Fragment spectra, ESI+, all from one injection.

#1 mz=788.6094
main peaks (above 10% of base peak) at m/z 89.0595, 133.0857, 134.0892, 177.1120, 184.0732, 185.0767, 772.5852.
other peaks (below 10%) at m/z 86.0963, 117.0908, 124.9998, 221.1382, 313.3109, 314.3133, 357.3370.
Low-mass fragments fit 117.0908 C6H13O2+, 89.0595 C4H9O2+, 86.0963 C5H12N+. Commonly read as 89.0595 (polyethylene glycol unit), though other structures fit. Observed at 179 s. Collision energy 35.

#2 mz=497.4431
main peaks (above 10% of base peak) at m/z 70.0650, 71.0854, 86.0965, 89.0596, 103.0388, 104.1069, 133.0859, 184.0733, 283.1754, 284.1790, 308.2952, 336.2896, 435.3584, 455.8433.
Low-mass fragments fit 104.1069 C5H14NO+, 103.0388 C4H7O3+, 89.0596 C4H9O2+, 86.0965 C5H12N+, 71.0854 C5H11+, 70.0650 C4H8N+. Commonly read as 104.1069 (choline), 89.0596 (polyethylene glycol unit), 70.0650 (proline immonium), though other structures fit. Observed at 179 s. Collision energy 35.

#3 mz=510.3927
main peaks (above 10% of base peak) at m/z 86.0964 [C5H12N+], 104.1069 [C5H14NO+], 184.0734 [C5H15NO4P+], 510.3922 [C26H57NO6P+ precursor].
other peaks (below 10%) at m/z 89.0597, 124.9999 [C2H6O4P+], 133.0859, 283.1757.
Likely the lipid LPC O-18:0 (C26H56NO6P, [M+H]+). Estimated probability 0.76. Observed at 182 s. Collision energy 35.

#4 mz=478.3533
main peaks (above 10% of base peak) at m/z 70.0650 [C4H8N+], 71.0854 [C5H11+], 85.1012 [C6H13+], 87.0440 [C4H7O2+], 89.0596, 123.1170 [C9H15+], 133.0860, 149.0232 [C8H5O3+], 177.1117, 183.2114 [C13H27+], 262.8414.
Best ion formula, uncertain: C28H48NO5+. Estimated probability 0.68. Observed at 182 s. Collision energy 35.

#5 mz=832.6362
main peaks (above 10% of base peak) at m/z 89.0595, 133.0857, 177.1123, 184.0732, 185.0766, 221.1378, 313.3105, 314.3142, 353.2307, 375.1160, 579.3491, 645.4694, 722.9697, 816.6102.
Low-mass fragments fit 89.0595 C4H9O2+. Commonly read as 89.0595 (polyethylene glycol unit), though other structures fit. Observed at 182 s. Collision energy 35.

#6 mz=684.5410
main peaks (above 10% of base peak) at m/z 81.0698 [C6H9+], 85.1009 [C6H13+], 89.0596, 95.0854 [C7H11+], 109.1009 [C8H13+], 133.0858, 177.1120, 227.1275 [C12H19O4+], 229.1435 [C12H21O4+], 337.2737 [C21H37O3+], 491.3731, 531.4052, 631.4911 [C39H67O6+ (2 H2O + NH3 lost)], 667.5360 [C39H73NO7+•].
Best ion formula, uncertain: C39H74NO8+. Estimated probability 0.65. The spectrum may be mixed. Observed at 182 s. Collision energy 35.

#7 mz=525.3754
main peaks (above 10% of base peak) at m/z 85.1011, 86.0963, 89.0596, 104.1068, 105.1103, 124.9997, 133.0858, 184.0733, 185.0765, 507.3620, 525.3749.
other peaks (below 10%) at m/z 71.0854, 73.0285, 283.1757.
Best ion formula, uncertain: C26H55NO7P+. What was isolated is the M+1 isotope of that ion. Estimated probability 0.87. Observed at 183 s. Collision energy 35.

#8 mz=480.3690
main peaks (above 10% of base peak) at m/z 69.0698 [C5H9+], 71.0854 [C5H11+], 85.1012 [C6H13+], 89.0596, 110.9791, 133.0857, 149.0232 [C8H5O3+], 239.1488, 252.0867, 270.9819, 293.1754 [C17H25O4+], 417.3011 [C26H41O4+ (C2H9NO lost)], 463.4066.
Best ion formula, uncertain: C28H50NO5+. A better scan would help confirm this. Estimated probability 0.73. Observed at 183 s. Collision energy 35.

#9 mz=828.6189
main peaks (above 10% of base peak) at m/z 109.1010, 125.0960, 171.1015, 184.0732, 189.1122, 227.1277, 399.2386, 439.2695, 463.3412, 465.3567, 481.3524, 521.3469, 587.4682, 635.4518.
Low-mass fragments fit 171.1015 C9H15O3+, 125.0960 C8H13O+, 109.1010 C8H13+. Observed at 184 s. Collision energy 35.

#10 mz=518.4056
main peaks (above 10% of base peak) at m/z 97.1010 [C7H13+], 125.0960 [C8H13O+], 171.1014 [C9H15O3+], 189.1121 [C9H17O4+], 227.1278 [C12H19O4+], 245.1385 [C12H21O5+], 313.2739 [C19H37O3+], 483.3686 [C28H51O6+ (H2O + NH3 lost)].
other peaks (below 10%) at m/z 71.0854 [C5H11+], 81.0698 [C6H9+], 83.0854 [C6H11+], 89.0596, 95.0853 [C7H11+], 109.1008 [C8H13+].
Best ion formula, uncertain: C28H56NO7+. Observed at 185 s. Collision energy 35.

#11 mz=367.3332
main peaks (above 10% of base peak) at m/z 72.0807 [C4H10N+], 129.1021 [C6H13N2O+].
other peaks (below 10%) at m/z 84.0806 [C5H10N+], 112.0756, 296.2586, 367.3340 [C22H43N2O2+ precursor].
Likely formula C22H42N2O2 ([M+H]+, ion C22H43N2O2+). Estimated probability 0.73. Observed at 185 s. Collision energy 35.
Possible structures for C22H42N2O2 [M+H]+ (probability): CCCCCCCCCCCCCCCC(=O)NCC(=O)N1CCCC1 (in silico), p=0.14; something else, p=0.86

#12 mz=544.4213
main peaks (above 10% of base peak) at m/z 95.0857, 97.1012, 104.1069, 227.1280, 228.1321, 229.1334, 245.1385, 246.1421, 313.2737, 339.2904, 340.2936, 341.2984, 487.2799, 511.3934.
Ion formula C30H58NO7+; adduct and structure open. A better scan would help confirm this. Some main peaks are unassigned, so the spectrum may be mixed. Observed at 187 s. Collision energy 35.

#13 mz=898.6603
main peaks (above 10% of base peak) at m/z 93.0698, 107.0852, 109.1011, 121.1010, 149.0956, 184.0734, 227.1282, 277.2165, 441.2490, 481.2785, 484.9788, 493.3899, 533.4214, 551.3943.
Low-mass fragments fit 121.1010 C9H13+, 109.1011 C8H13+, 107.0852 C8H11+, 93.0698 C7H9+. Observed at 187 s. Collision energy 35.

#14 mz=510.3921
main peaks (above 10% of base peak) at m/z 86.0963 [C5H12N+], 104.1068 [C5H14NO+], 184.0731 [C5H15NO4P+], 510.3921 [C26H57NO6P+ precursor].
other peaks (below 10%) at m/z 71.0728, 89.0595, 124.9996 [C2H6O4P+], 133.0857.
Likely the lipid LPC O-18:0 (C26H56NO6P, [M+H]+). Estimated probability 0.76. Observed at 188 s. Collision energy 35.

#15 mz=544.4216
main peaks (above 10% of base peak) at m/z 83.0855 [C6H11+], 97.1011 [C7H13+], 125.0960 [C8H13O+], 189.1121 [C9H17O4+], 227.1277 [C12H19O4+], 245.1383 [C12H21O5+], 339.2897 [C21H39O3+], 509.3836 [C30H53O6+ (H2O + NH3 lost)].
other peaks (below 10%) at m/z 81.0698 [C6H9+], 95.0854 [C7H11+], 107.0855 [C8H11+], 109.1010 [C8H13+], 135.1167 [C10H15+], 171.1015 [C9H15O3+].
Best ion formula, uncertain: C30H58NO7+. Observed at 190 s. Collision energy 35.

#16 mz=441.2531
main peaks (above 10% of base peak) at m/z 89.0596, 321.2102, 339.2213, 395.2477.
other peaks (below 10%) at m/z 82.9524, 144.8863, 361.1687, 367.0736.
Mass differences fit CH2O2 to 395.2477. Low-mass fragments fit 89.0596 C4H9O2+. Ranked ion formulas (unconfirmed): C20H43O6P2+, score 0.48; C21H37N4O4S+, score 0.17. Observed at 190 s. Collision energy 35.

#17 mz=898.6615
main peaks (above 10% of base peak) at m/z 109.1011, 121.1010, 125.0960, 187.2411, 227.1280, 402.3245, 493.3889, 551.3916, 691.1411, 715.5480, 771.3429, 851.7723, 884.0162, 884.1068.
Low-mass fragments fit 125.0960 C8H13O+, 121.1010 C9H13+, 109.1011 C8H13+. Observed at 190 s. Collision energy 35.

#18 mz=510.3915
main peaks (above 10% of base peak) at m/z 86.0963 [C5H12N+], 89.0596, 104.1068 [C5H14NO+], 124.9997 [C2H6O4P+], 184.0733 [C5H15NO4P+], 510.3923 [C26H57NO6P+ precursor].
other peaks (below 10%) at m/z 71.0854 [C5H11+], 73.0284, 85.1012, 97.1011, 103.0388, 133.0858, 177.1122, 283.1754.
Likely formula C26H56NO6P ([M+H]+, ion C26H57NO6P+). Estimated probability 0.92. Observed at 191 s. Collision energy 35.

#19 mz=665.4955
main peaks (above 10% of base peak) at m/z 87.0440 [C4H7O2+], 89.0596, 133.0858, 353.2304, 665.4940 [C37H70NaO8+ precursor].
other peaks (below 10%) at m/z 117.0910 [C6H13O2+], 177.1121, 221.1385, 243.1515, 277.2161 [C18H29O2+], 278.2205, 409.2570 [C21H38NaO6+], 630.4829, 662.0670.
Best ion formula, uncertain: C37H70NaO8+. Estimated probability 0.53. The spectrum may be mixed. Observed at 191 s. Collision energy 35.

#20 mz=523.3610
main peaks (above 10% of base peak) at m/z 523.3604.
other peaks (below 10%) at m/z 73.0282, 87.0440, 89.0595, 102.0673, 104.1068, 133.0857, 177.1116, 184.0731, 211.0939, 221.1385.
Low-mass fragments fit 104.1068 C5H14NO+, 89.0595 C4H9O2+, 87.0440 C4H7O2+, 73.0282 C3H5O2+. Commonly read as 89.0595 (polyethylene glycol unit), though other structures fit. Observed at 191 s. Collision energy 35.

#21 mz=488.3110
main peaks (above 10% of base peak) at m/z 71.0855 [C5H11+], 85.1011 [C6H13+], 89.0597, 95.0854 [C7H11+], 113.0419, 133.0857, 159.1017 [C8H15O3+], 215.1278, 268.2061 [C19H26N+], 302.1938, 313.2738 [C19H37O3+], 359.2073, 445.2697 [C21H43NaO6P+ (C2H5N lost)], 453.3586.
Best ion formula, uncertain: C23H48NNaO6P+. A better scan would help confirm this. Estimated probability 0.71. Observed at 192 s. Collision energy 35.

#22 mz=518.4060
main peaks (above 10% of base peak) at m/z 97.1012 [C7H13+], 125.0961 [C8H13O+], 171.1015 [C9H15O3+], 189.1121 [C9H17O4+], 227.1277 [C12H19O4+], 245.1383 [C12H21O5+], 313.2737 [C19H37O3+], 483.3679 [C28H51O6+ (H2O + NH3 lost)].
other peaks (below 10%) at m/z 71.0855 [C5H11+], 81.0698 [C6H9+], 83.0855 [C6H11+], 95.0855 [C7H11+], 107.0855 [C8H11+], 109.1012.
Best ion formula, uncertain: C28H56NO7+. Observed at 192 s. Collision energy 35.

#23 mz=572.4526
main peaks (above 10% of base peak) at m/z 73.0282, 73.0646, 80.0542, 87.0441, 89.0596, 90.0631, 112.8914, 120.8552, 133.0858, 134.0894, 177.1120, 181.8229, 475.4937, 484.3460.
Ranked ion formulas (unconfirmed): C32H62NO7+, score 0.66. If C32H62NO7+: peaks explained: 87.0441 C4H7O2+, 73.0646 C4H9O+, 73.0282 C3H5O2+. The spectrum may be mixed. Observed at 192 s. Collision energy 35.

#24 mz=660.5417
main peaks (above 10% of base peak) at m/z 85.1012 [C6H13+], 87.0441 [C4H7O2+], 89.0596, 133.0858, 177.1123, 178.1159, 208.2221, 269.1749 [C15H25O4+], 313.2742 [C19H37O3+], 332.9146, 507.4055.
other peaks (below 10%) at m/z 407.9126, 460.7439, 642.4030.
Likely formula C37H70O8 ([M+NH4]+, ion C37H74NO8+). This ion alone may not settle the call. Estimated probability 0.78. The spectrum may be mixed. Observed at 193 s. Collision energy 35.

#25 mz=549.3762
main peaks (above 10% of base peak) at m/z 89.0595, 133.0857, 549.3760 [C30H54NaO7+ precursor].
other peaks (below 10%) at m/z 73.0282 [C3H5O2+], 85.1010 [C6H13+], 87.0441 [C4H7O2+], 97.1010 [C7H13+], 102.0673, 117.0909 [C6H13O2+], 142.9485, 177.1118, 200.1667, 221.1387, 511.0442.
Best ion formula, uncertain: C30H54NaO7+. The spectrum may be mixed. Observed at 193 s. Collision energy 35.

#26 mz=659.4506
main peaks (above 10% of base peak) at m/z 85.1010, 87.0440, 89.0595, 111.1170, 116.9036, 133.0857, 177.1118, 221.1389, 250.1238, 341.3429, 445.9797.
Low-mass fragments fit 111.1170 C8H15+, 89.0595 C4H9O2+, 87.0440 C4H7O2+, 85.1010 C6H13+. Commonly read as 89.0595 (polyethylene glycol unit), though other structures fit. Ranked ion formulas (unconfirmed): C37H64NaO8+, score 0.13. The spectrum may be mixed. Observed at 194 s. Collision energy 35.

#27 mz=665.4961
main peaks (above 10% of base peak) at m/z 89.0595, 353.2307, 665.4970 [C37H70NaO8+ precursor].
other peaks (below 10%) at m/z 87.0438 [C4H7O2+], 133.0858, 155.0987, 177.1121, 199.1246, 221.1383, 283.1738 [C12H27O7+], 313.2740 [C19H37O3+], 409.2566 [C21H38NaO6+], 506.7003, 630.4830.
Best ion formula, uncertain: C37H70NaO8+. Estimated probability 0.53. The spectrum may be mixed. Observed at 194 s. Collision energy 35.

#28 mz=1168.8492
main peaks (above 10% of base peak) at m/z 117.0909 [C6H13O2+], 133.0858, 177.1121 [C8H17O4+], 178.1162, 221.1379 [C10H21O5+], 341.3414 [C22H45O2+], 1152.8298.
other peaks (below 10%) at m/z 131.0704 [C6H11O3+], 134.0891, 175.0963 [C8H15O4+], 385.3694, 389.8353, 873.3551, 948.1874.
[M+NH4]+ of C58H118O21; a weak lead is CCCCCCCCCCCCCCCCCCOCCOCCOCCOCCOCCOCCOCCOCCOCCOCCOCCOCCOCCOCCOCCOCCOCCOCCOCCOCCO or something close to it. Estimated probability 0.51. Observed at 194 s. Collision energy 35.
Possible structures for C58H118O21 [M+NH4]+ (probability): CCCCCCCCCCCCCCCCCCOCCOCCOCCOCCOCCOCCOCCOCCOCCOCCOCCOCCOCCOCCOCCOCCOCCOCCOCCOCCO, p=0.33; something else, p=0.67

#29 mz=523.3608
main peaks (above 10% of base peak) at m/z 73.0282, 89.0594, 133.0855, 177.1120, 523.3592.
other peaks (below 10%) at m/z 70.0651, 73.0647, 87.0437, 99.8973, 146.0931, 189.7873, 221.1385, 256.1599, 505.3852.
Low-mass fragments fit 89.0594 C4H9O2+, 87.0437 C4H7O2+, 73.0647 C4H9O+, 73.0282 C3H5O2+, 70.0651 C4H8N+. Commonly read as 89.0594 (polyethylene glycol unit), though other structures fit. The spectrum may be mixed. Observed at 195 s. Collision energy 35.

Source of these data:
Source: Homo sapiens
Acquired on: Obitrap ID-X Tribrid
Method: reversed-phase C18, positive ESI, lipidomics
Material: tibial bone
Time: 2-10 days (fresh, pre-placement)
Decomposition stage: Fresh
Clinical group: deceased body donor
Study: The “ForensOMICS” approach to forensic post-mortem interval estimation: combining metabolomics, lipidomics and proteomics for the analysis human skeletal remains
